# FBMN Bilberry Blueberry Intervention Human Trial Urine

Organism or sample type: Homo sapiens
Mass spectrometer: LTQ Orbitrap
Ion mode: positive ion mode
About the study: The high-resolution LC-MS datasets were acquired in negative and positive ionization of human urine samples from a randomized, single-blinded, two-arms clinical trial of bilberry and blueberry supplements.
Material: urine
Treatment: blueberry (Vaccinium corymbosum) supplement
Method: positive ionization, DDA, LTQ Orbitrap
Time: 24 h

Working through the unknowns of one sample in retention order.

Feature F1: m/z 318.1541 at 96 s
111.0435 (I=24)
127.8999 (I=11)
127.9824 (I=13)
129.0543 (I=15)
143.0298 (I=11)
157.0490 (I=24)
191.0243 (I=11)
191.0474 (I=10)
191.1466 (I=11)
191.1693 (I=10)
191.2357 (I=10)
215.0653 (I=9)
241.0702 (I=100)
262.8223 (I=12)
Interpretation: Best ion formula, uncertain: C14H24NO7+. Estimated probability 0.81.
Peak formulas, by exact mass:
  111.0435 = C6H7O2+
  129.0543 = C6H9O3+
  157.0490 = C7H9O4+
  241.0702 = C11H13O6+ loss of C3H11NO

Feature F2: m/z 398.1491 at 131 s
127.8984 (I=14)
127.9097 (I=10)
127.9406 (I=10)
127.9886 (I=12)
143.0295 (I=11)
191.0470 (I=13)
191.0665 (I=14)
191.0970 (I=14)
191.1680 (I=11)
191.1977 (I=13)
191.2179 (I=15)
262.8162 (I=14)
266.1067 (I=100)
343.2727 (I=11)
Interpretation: Best ion formula, uncertain: C16H24N5O5S+. Estimated probability 0.57.
Peak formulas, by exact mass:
  191.0665 = C6H11N2O5+
  266.1067 = C11H16N5OS+
Ranked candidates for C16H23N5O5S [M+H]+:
  2-Methylthioribosyl-trans-zeatin, CSc1nc(NCC=C(C)CO)c2ncn(C3OC(CO)C(O)C3O)c2n1: 0.37
  not listed: 0.63

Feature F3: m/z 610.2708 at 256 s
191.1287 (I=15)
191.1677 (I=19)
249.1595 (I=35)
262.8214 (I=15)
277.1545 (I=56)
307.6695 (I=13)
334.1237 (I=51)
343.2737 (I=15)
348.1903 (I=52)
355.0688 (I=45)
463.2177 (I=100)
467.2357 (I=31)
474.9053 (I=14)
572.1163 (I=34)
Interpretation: Best ion formula, uncertain: C27H40N5O11+. Estimated probability 0.81.
Peak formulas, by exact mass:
  191.1287 = C10H15N4+
  249.1595 = C14H21N2O2+
  277.1545 = C15H21N2O3+
  334.1237 = C12H20N3O8+
  343.2737 = C22H35N2O+
  348.1903 = C18H26N3O4+

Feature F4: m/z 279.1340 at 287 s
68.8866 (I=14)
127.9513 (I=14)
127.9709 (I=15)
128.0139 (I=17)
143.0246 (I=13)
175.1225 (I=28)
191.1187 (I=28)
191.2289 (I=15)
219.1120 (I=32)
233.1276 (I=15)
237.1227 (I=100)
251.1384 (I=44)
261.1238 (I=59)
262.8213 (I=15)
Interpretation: Best ion formula, uncertain: C14H19N2O4+. Estimated probability 0.59.
Peak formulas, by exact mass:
  175.1225 = C11H15N2+
  219.1120 = C12H15N2O2+ loss of C2H4O2
  233.1276 = C13H17N2O2+ loss of CH2O2
  237.1227 = C12H17N2O3+ loss of C2H2O
  251.1384 = C13H19N2O3+ loss of CO

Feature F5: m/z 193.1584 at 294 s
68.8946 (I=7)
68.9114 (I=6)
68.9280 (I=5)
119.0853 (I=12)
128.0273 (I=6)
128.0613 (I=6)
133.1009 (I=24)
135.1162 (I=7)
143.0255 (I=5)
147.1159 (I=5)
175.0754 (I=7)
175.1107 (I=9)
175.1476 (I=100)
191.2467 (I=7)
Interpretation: Ion C13H21O+, likely [M+H]+ of C13H20O; structure open. Estimated probability 0.77.
Peak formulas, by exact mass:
  119.0853 = C9H11+ loss of C4H10O
  133.1009 = C10H13+ loss of C3H8O
  135.1162 = C10H15+ loss of C3H6O
  147.1159 = C11H15+ loss of C2H6O
  175.1476 = C13H19+ loss of H2O
Ranked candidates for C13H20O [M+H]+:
  Edulan II, CC1CC=C2C(C)(C)CC=CC2(C)O1: 0.09
  Cycloionone, CC1=CC=C2C(C)(C)CCCC2(C)O1: 0.09
  2,5,5,8a-tetramethyl-3,8-dihydro-2H-chromene, CC1CC=C2C(C)(C)C=CCC2(C)O1: 0.07
  not listed: 0.75

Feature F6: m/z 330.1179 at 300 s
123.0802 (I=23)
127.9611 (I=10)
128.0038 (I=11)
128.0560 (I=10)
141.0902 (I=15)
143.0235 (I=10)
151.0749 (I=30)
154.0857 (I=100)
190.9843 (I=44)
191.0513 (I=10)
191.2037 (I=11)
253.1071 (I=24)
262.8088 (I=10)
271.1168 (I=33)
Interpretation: Best ion formula, uncertain: C14H20NO8+. Estimated probability 0.79.
Peak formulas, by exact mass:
  123.0802 = C8H11O+
  141.0902 = C8H13O2+
  151.0749 = C9H11O2+
  154.0857 = C8H12NO2+
  253.1071 = C13H17O5+ loss of CH3NO3
  271.1168 = C13H19O6+ loss of CHNO2

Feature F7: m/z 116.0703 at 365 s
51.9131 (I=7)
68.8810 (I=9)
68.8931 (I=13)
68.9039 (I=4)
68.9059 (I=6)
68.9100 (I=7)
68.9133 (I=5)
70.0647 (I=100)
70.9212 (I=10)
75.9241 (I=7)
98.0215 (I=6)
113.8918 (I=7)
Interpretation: Likely Proline, O=C(O)C1CCCN1 (C5H9NO2, [M+H]+). Likely class: Carboxylic acids and derivatives. A better scan would help confirm this. Estimated probability 0.72.
Peak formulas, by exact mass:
  70.0647 = C4H8N+ pyrrolinium (proline/pyrrolidine immonium)
Ranked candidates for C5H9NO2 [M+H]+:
  Proline, O=C(O)C1CCCN1: 0.72
  not listed: 0.28

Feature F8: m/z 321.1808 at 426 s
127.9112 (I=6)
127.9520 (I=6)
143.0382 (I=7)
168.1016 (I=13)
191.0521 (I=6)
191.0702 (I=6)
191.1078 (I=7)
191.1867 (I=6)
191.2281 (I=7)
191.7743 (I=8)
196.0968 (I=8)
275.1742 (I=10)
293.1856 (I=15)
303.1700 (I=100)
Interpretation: Ion C17H25N2O4+, likely [M+H]+ of C17H24N2O4; structure open. Estimated probability 0.79.
Peak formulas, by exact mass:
  168.1016 = C9H14NO2+
  191.0702 = C11H11O3+
  196.0968 = C10H14NO3+
  275.1742 = C16H23N2O2+ loss of CH2O2
  293.1856 = C16H25N2O3+ loss of CO
  303.1700 = C17H23N2O3+ loss of H2O
